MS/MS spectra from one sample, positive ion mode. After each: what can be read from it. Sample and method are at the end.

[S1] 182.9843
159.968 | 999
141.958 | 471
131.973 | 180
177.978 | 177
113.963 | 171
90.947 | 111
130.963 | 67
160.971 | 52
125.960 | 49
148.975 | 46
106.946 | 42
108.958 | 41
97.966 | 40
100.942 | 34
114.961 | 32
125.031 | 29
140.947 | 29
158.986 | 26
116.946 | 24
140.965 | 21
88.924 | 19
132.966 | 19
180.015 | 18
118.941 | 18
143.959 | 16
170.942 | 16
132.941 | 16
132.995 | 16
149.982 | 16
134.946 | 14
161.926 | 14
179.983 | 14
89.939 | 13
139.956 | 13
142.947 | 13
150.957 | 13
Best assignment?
Reads as inorganic or metal-containing ion. Estimated probability 0.80. tR 14.9 min.

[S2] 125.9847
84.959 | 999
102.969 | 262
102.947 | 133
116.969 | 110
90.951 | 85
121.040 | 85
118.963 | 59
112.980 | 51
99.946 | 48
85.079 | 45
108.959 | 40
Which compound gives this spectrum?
Reads as inorganic or metal-containing ion. Estimated probability 0.80. tR 14.8 min.

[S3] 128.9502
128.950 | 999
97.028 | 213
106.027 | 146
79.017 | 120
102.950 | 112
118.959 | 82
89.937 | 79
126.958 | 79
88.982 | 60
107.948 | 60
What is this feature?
C2H3Cl2O2+; most likely C2H2Cl2O2 as [M+H]+. No structure assigned. tR 14.9 min.

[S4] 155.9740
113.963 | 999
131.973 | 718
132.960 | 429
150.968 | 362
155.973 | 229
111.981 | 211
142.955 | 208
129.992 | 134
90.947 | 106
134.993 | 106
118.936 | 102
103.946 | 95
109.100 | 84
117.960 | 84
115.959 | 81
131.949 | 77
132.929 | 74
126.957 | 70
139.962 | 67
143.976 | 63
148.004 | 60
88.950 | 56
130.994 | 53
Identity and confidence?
Reads as inorganic or metal-containing ion. Estimated probability 0.80. tR 14.9 min.

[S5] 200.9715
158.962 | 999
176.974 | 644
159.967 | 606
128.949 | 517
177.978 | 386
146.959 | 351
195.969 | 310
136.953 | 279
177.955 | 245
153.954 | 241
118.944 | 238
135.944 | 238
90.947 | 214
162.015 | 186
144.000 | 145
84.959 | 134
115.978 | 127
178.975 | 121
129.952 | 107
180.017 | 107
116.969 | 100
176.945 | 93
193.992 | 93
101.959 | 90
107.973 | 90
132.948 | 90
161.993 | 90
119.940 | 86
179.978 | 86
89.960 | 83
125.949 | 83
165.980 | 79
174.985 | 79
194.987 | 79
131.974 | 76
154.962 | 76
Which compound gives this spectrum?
Reads as inorganic or metal-containing ion. Estimated probability 0.80. tR 14.8 min.

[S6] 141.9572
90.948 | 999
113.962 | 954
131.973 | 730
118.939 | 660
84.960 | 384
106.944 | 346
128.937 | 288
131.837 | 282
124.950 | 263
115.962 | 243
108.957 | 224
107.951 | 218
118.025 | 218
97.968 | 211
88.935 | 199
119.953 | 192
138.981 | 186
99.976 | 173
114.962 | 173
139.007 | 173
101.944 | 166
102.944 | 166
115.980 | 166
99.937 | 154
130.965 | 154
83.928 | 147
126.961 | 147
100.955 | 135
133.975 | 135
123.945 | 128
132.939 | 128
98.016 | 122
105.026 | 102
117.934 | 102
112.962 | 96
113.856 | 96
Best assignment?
Reads as inorganic or metal-containing ion. A better scan would help confirm this. Estimated probability 0.78. tR 14.8 min.

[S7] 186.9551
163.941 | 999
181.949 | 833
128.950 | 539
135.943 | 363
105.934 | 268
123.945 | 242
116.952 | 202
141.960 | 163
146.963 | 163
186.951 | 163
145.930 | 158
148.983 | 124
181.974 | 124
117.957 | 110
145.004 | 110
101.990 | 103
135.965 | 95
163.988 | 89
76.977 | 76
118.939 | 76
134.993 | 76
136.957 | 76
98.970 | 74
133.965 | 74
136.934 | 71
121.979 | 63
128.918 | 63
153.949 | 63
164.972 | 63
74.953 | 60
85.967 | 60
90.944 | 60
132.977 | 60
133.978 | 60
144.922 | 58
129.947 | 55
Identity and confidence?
Reads as inorganic or metal-containing ion. Estimated probability 0.80. tR 14.9 min.

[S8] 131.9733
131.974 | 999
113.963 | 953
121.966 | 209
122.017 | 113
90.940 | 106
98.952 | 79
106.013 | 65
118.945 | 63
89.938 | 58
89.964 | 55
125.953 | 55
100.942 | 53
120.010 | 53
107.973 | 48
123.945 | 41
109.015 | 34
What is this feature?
Reads as inorganic or metal-containing ion. Estimated probability 0.80. tR 14.9 min.

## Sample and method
Organism: Citrus sinensis
Instrument: maXis 4G
Study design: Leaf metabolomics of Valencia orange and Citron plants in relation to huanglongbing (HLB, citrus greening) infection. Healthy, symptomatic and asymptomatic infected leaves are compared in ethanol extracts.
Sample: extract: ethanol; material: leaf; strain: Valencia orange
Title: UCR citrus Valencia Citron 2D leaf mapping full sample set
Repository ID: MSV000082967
